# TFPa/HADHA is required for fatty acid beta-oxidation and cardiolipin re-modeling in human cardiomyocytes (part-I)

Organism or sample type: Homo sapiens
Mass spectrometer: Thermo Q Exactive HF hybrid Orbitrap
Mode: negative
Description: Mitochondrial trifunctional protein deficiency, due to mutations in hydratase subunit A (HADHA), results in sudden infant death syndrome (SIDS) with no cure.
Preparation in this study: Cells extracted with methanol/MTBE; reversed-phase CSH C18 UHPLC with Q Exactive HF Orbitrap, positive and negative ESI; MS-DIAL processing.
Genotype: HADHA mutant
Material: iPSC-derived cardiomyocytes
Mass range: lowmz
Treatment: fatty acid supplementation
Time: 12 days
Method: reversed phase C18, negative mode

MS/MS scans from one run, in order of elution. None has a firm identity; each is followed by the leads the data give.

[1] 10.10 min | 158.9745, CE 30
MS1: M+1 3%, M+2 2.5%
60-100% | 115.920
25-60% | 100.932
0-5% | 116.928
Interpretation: Likely inorganic or metal-containing ion.

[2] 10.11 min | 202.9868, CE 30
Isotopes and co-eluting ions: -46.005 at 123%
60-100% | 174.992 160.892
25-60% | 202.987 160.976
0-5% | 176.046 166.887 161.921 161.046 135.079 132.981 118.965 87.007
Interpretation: Precursor loses CO to 174.992, C2H2O to 160.976. No confident formula. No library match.

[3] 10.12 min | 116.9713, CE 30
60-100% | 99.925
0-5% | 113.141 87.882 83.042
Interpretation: Likely inorganic or metal-containing ion. The spectrum may be mixed.

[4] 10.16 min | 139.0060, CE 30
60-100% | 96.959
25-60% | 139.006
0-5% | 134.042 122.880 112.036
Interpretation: Likely inorganic or metal-containing ion.

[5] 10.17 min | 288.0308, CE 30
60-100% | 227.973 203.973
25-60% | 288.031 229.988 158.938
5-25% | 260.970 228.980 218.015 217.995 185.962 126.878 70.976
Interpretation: Likely inorganic or metal-containing ion.

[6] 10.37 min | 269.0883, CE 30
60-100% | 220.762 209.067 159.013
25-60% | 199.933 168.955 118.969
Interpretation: Best ion formula, uncertain: C9H17O9-.

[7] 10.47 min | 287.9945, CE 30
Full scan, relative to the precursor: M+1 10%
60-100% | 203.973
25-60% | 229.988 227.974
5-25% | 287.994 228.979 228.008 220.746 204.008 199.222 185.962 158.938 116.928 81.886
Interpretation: Likely inorganic or metal-containing ion.

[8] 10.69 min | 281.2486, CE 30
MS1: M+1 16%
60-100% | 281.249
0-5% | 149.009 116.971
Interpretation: Likely inorganic or metal-containing ion. A better scan would help confirm this.

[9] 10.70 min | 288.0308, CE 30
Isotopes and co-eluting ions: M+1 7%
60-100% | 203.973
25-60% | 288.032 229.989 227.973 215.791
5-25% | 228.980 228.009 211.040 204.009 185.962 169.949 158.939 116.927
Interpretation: Likely inorganic or metal-containing ion.

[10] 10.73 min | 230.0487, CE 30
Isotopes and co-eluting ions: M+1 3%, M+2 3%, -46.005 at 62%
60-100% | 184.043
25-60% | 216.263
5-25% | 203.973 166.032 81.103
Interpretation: Precursor loses CH2O2 to 184.043, CH2O2 + H2O to 166.032. No confident formula. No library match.

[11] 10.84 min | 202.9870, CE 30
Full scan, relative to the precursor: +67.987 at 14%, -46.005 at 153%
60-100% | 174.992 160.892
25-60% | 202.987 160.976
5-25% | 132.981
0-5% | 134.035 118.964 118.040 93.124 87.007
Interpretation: Precursor loses CO to 174.992, C2H2O to 160.976. No confident formula. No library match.

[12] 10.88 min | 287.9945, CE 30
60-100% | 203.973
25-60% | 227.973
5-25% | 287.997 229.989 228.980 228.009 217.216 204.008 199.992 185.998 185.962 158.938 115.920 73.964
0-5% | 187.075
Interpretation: Likely inorganic or metal-containing ion. The spectrum may be mixed.

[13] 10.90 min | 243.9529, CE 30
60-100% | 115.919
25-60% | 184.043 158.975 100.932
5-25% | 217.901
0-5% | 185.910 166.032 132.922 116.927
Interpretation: Likely inorganic or metal-containing ion. The spectrum may be mixed.

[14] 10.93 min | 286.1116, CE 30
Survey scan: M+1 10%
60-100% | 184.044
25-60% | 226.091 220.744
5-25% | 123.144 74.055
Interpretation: Precursor loses C2H4O2 to 226.091. Candidate ion formulas, none certain: C13H20NO4S- (53% of fragment height). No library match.

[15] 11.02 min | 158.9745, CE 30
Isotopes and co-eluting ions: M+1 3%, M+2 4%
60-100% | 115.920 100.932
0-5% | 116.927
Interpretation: Likely inorganic or metal-containing ion.

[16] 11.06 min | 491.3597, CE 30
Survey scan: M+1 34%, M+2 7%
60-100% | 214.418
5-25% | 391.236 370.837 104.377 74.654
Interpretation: Best ion formula, uncertain: C26H51O8-. A better scan would help confirm this. Much of the strong signal is not assigned to this ion.

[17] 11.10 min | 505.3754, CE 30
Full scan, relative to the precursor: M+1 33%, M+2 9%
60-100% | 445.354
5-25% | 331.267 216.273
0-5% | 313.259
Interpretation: Ion formula C27H53O8-; adduct and structure open. A better scan would help confirm this.
Assigned peaks: 445.354 C25H49O6- loss of C2H4O2

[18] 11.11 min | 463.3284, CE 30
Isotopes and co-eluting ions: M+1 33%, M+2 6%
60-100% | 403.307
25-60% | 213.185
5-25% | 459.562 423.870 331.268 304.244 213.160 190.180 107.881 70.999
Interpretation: Ion formula C24H47O8-; adduct and structure open. A better scan would help confirm this.
Structure candidates for C22H44O6 [M+CH3COO]-, most likely first: 2-hexadecoxy-6-(hydroxymethyl)oxane-3,4,5-triol, CCCCCCCCCCCCCCCCOC1OC(CO)C(O)C(O)C1O: 0.18; something else: 0.82
Assigned peaks: 403.307 C22H43O6- loss of C2H4O2

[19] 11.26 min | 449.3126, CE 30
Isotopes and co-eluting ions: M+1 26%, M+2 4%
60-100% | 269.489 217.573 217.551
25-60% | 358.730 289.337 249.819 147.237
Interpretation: Best ion formula, uncertain: C23H45O8-. A better scan would help confirm this. Much of the strong signal is not assigned to this ion.

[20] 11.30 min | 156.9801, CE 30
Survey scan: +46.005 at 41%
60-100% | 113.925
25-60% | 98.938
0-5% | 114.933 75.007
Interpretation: Likely inorganic or metal-containing ion.

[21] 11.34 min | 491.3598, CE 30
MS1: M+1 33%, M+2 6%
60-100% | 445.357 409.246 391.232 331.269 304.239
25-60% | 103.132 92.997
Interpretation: Best ion formula, uncertain: C26H51O8-. A better scan would help confirm this.

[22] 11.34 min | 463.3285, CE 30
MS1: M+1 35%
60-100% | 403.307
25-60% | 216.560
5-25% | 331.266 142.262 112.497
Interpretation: Ion formula C24H47O8-; adduct and structure open. A better scan would help confirm this.
Structure candidates for C22H44O6 [M+CH3COO]-, most likely first: 2-hexadecoxy-6-(hydroxymethyl)oxane-3,4,5-triol, CCCCCCCCCCCCCCCCOC1OC(CO)C(O)C(O)C1O: 0.18; something else: 0.82
Assigned peaks: 403.307 C22H43O6- loss of C2H4O2

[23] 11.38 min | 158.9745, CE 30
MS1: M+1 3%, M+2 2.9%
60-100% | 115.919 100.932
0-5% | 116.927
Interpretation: Likely inorganic or metal-containing ion.

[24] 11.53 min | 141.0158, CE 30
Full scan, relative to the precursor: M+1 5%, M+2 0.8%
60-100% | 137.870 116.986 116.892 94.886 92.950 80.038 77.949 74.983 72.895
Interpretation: Likely inorganic or metal-containing ion.

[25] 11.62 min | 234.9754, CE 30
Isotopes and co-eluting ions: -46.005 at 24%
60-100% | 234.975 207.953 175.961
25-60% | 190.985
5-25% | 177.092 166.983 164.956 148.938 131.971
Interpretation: Likely inorganic or metal-containing ion.
